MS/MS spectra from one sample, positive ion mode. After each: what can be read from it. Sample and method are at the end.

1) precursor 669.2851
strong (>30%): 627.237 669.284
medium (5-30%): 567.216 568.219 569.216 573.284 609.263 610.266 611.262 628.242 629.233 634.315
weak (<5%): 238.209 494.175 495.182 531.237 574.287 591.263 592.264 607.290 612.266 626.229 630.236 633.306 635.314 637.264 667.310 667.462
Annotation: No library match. No confident formula. Neutral losses: HCl to 633.306, C3H6 to 627.237, C2H4O2 to 609.263. Observed at 415 s.

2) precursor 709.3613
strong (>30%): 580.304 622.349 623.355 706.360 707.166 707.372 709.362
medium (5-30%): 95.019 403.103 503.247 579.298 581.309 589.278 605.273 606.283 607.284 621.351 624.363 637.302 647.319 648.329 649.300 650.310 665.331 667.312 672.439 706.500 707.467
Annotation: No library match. No confident formula. Neutral losses: C3H6 to 667.312. Observed at 389 s.

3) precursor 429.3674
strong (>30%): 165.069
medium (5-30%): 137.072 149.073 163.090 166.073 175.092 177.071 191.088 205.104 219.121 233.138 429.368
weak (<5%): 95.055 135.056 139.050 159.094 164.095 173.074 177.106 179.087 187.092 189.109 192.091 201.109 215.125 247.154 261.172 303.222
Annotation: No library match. No confident formula. Observed at 407 s.

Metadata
Organism or sample type: Moorena bouillonii
Mass spectrometer: impact HD
Material: cyanobacterial biomass
Extract: dichloromethane-methanol (2:1)
Latitude and longitude as deposited: 15.16 N, 145.76 E
Shrimp association: shrimp
Setting: Saipan
Study: Moorena bouillonii extracts
